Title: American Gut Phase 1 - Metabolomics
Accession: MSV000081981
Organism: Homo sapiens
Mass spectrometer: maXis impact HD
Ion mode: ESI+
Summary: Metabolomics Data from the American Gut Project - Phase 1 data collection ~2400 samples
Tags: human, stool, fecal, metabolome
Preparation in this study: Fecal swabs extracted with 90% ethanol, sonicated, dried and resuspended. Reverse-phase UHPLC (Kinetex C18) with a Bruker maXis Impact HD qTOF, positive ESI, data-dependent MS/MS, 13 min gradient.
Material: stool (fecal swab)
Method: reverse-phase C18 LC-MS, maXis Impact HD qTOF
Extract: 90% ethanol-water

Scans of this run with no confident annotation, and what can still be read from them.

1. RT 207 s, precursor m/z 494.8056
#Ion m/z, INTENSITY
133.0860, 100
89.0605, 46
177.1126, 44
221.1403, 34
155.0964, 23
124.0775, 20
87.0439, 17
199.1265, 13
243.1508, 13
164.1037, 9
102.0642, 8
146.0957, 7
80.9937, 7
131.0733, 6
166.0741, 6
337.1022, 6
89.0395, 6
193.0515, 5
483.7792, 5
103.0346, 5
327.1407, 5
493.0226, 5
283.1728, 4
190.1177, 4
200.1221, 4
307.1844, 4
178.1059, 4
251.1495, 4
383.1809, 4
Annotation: Low-mass fragments fit 146.0957 C10H12N+, 133.0860 C6H13O3+, 89.0605 C4H9O2+, 87.0439 C4H7O2+. Often a marker: 133.0860 (polyethylene glycol unit), 89.0605 (polyethylene glycol unit); isomers are possible.

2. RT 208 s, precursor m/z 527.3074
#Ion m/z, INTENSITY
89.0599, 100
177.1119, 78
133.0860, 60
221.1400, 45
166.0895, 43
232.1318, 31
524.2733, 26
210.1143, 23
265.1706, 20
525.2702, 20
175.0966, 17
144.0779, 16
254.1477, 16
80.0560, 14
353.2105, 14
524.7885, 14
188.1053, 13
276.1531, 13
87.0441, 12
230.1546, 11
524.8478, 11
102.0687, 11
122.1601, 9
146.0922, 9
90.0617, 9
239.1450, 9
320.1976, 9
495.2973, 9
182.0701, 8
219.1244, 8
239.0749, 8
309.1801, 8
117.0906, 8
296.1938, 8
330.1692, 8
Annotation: Best ion formula, uncertain: C24H47O12+. This scan alone may not settle the call.

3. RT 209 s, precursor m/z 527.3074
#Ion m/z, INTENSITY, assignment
89.0597, 100, C4H9O2+
133.0848, 74, C6H13O3+
177.1116, 64, C8H17O4+
221.1394, 33, 
166.0906, 31, 
232.1289, 28, 
188.1056, 28, 
144.0777, 22, 
210.1160, 22, 
254.1404, 15, 
175.1001, 14, 
199.1261, 12, 
87.0430, 11, C4H7O2+
155.1028, 11, 
524.7740, 11, 
265.1677, 11, 
276.1566, 10, 
131.0716, 10, 
90.0611, 9, 
309.1924, 8, 
516.3197, 8, 
80.0540, 7, 
287.1805, 7, C22H23+
134.0910, 7, 
524.2902, 7, 
178.1161, 6, 
243.1521, 6, 
527.3120, 6, 
525.3209, 6, 
419.2240, 6, 
525.2896, 6, 
117.0899, 5, C6H13O2+
166.0649, 5, 
334.1755, 5, 
Annotation: Best ion formula, uncertain: C24H47O12+. This scan alone may not settle the call.

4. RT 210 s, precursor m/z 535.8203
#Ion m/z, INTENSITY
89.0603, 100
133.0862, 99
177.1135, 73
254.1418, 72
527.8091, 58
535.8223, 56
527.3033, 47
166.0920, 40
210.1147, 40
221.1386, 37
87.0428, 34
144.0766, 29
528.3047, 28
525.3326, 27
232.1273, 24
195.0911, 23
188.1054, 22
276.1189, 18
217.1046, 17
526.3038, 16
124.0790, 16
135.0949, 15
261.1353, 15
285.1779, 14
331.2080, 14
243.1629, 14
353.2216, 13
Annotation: Low-mass fragments fit 133.0862 C6H13O3+, 89.0603 C4H9O2+. Often a marker: 133.0862 (polyethylene glycol unit), 89.0603 (polyethylene glycol unit); isomers are possible.

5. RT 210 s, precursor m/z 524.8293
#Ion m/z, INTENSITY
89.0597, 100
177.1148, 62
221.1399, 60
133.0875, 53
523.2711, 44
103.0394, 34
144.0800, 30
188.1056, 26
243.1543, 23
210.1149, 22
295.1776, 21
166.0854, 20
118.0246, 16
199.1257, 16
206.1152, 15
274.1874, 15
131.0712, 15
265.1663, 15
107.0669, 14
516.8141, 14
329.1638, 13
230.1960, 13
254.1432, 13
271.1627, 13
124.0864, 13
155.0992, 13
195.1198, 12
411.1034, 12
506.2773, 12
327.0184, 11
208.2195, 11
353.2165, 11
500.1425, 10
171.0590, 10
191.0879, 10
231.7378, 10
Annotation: Low-mass fragments fit 144.0800 C10H10N+, 124.0864 C6H10N3+, 103.0394 C4H7O3+, 89.0597 C4H9O2+. Often a marker: 89.0597 (polyethylene glycol unit); isomers are possible.

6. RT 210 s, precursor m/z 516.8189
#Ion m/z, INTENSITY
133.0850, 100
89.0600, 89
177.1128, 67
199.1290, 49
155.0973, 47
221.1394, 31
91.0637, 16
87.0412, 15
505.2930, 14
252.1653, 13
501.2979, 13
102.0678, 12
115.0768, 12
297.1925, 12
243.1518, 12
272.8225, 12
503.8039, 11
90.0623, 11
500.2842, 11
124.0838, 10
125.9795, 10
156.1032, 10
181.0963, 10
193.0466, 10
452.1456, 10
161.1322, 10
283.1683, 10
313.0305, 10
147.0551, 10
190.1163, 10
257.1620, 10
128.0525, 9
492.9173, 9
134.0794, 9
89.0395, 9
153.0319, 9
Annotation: Low-mass fragments fit 161.1322 C12H17+, 89.0600 C4H9O2+. Often a marker: 89.0600 (polyethylene glycol unit); isomers are possible.

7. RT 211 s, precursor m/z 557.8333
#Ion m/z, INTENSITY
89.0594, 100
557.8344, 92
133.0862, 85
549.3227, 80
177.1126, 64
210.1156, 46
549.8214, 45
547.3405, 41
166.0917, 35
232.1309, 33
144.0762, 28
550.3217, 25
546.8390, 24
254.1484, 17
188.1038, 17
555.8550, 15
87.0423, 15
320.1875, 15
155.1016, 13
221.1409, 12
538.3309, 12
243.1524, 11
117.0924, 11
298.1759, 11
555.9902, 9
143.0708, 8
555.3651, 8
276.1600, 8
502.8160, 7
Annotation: Low-mass fragments fit 144.0762 C5H10N3O2+, 143.0708 C7H11O3+, 133.0862 C6H13O3+, 89.0594 C4H9O2+. Often a marker: 133.0862 (polyethylene glycol unit), 89.0594 (polyethylene glycol unit); isomers are possible.

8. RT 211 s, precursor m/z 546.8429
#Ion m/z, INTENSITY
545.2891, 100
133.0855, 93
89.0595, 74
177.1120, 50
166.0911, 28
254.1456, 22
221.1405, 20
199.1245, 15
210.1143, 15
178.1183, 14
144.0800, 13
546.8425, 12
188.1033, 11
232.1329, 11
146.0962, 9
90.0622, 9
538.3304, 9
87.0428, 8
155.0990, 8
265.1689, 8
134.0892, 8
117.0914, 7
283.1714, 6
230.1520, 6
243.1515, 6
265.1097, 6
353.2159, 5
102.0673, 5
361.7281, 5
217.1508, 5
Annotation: Low-mass fragments fit 146.0962 C10H12N+, 144.0800 C10H10N+, 117.0914 C6H13O2+, 89.0595 C4H9O2+. Often a marker: 89.0595 (polyethylene glycol unit); isomers are possible.

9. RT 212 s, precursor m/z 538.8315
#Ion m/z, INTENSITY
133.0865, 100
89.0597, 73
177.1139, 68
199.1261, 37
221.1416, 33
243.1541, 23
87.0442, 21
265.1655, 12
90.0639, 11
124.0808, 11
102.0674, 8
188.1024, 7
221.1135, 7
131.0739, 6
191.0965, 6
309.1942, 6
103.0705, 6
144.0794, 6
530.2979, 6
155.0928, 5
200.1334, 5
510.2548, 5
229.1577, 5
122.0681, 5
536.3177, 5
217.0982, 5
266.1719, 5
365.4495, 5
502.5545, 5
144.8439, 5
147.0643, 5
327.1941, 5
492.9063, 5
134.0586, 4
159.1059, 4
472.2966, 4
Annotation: Low-mass fragments fit 133.0865 C6H13O3+, 89.0597 C4H9O2+, 87.0442 C4H7O2+. Often a marker: 133.0865 (polyethylene glycol unit), 89.0597 (polyethylene glycol unit); isomers are possible.

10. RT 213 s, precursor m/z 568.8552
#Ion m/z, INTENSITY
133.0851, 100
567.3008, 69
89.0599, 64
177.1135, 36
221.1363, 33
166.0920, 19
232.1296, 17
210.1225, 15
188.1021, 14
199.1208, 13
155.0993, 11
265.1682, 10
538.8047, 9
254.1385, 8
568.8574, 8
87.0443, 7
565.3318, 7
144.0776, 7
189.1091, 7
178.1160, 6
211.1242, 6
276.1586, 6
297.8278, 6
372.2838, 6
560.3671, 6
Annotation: Low-mass fragments fit 89.0599 C4H9O2+, 87.0443 C4H7O2+. Often a marker: 89.0599 (polyethylene glycol unit); isomers are possible.

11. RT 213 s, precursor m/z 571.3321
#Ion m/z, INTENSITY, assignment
133.0864, 100, C6H13O3+
89.0595, 91, C4H9O2+
177.1124, 65, C8H17O4+
188.1039, 43, 
210.1181, 39, 
166.0890, 37, 
221.1378, 35, C10H21O5+
232.1290, 33, 
243.1524, 21, 
571.3301, 17, C26H51O13+ precursor
265.1656, 14, C12H25O6+
144.0767, 13, 
175.0957, 13, C8H15O4+
353.2136, 10, 
567.8041, 9, 
309.1905, 9, C14H29O7+
569.3012, 9, 
569.3596, 9, 
199.1303, 9, 
107.0694, 7, C4H11O3+
131.0695, 7, C6H11O3+
124.0797, 7, 
254.1506, 7, 
276.1487, 7, 
568.8539, 7, 
87.0426, 7, 
90.0645, 6, 
568.3082, 6, 
266.1646, 5, 
134.0895, 5, 
200.1281, 5, 
549.8204, 5, 
569.6195, 5, 
Annotation: Best ion formula, uncertain: C26H51O13+. Another ion of the same compound would help confirm this.

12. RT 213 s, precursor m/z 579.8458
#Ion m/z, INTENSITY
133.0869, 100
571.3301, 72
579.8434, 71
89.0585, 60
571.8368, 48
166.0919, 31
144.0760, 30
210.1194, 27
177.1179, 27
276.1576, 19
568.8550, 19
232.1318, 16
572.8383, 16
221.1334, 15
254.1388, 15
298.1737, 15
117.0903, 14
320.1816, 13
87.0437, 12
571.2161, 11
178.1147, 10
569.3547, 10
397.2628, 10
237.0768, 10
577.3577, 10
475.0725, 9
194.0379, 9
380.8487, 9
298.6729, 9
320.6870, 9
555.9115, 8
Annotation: Low-mass fragments fit 144.0760 C5H10N3O2+, 89.0585 C4H9O2+, 87.0437 C4H7O2+. Often a marker: 89.0585 (polyethylene glycol unit); isomers are possible.

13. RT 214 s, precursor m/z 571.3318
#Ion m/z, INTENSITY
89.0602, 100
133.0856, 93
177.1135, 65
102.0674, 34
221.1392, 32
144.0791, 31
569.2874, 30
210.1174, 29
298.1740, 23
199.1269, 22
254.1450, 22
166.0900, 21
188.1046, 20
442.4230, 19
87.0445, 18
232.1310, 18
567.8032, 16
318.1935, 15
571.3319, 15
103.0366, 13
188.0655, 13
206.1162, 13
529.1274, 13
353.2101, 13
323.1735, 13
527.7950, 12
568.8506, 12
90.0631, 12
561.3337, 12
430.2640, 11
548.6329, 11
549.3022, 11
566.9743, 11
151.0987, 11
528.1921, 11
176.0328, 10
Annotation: Best ion formula, uncertain: C26H51O13+. Another ion of the same compound would help confirm this.

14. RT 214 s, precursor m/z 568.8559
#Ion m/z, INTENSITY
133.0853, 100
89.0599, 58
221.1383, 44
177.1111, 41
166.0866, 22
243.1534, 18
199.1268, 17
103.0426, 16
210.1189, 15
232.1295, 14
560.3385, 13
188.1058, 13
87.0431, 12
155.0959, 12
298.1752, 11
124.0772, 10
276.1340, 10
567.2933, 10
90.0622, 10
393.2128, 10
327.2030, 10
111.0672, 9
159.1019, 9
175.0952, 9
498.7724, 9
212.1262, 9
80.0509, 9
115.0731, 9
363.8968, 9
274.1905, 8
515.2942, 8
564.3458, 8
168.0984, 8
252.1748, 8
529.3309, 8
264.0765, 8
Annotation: Low-mass fragments fit 159.1019 C8H15O3+, 89.0599 C4H9O2+, 87.0431 C4H7O2+. Often a marker: 89.0599 (polyethylene glycol unit); isomers are possible.

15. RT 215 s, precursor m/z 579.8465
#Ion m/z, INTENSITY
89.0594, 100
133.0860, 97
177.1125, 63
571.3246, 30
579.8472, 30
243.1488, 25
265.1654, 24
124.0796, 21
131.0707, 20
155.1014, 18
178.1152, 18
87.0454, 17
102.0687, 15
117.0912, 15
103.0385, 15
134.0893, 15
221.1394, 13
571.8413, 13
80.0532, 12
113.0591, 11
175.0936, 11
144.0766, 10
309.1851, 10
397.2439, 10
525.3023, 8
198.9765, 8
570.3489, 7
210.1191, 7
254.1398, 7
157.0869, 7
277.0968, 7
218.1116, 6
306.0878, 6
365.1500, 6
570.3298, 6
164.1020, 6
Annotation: Low-mass fragments fit 133.0860 C6H13O3+, 131.0707 C6H11O3+, 117.0912 C6H13O2+, 103.0385 C4H7O3+, 89.0594 C4H9O2+. Often a marker: 133.0860 (polyethylene glycol unit), 89.0594 (polyethylene glycol unit); isomers are possible.

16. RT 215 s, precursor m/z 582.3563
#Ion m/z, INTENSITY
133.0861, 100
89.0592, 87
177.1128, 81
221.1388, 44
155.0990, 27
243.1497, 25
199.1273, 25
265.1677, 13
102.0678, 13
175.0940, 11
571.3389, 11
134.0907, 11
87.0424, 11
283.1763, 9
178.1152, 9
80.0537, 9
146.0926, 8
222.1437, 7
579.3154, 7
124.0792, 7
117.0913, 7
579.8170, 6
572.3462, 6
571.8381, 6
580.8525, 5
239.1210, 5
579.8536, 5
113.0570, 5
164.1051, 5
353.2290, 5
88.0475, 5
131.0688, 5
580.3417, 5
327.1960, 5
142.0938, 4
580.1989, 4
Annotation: Low-mass fragments fit 133.0861 C6H13O3+, 117.0913 C6H13O2+, 89.0592 C4H9O2+. Often a marker: 133.0861 (polyethylene glycol unit), 89.0592 (polyethylene glycol unit); isomers are possible.
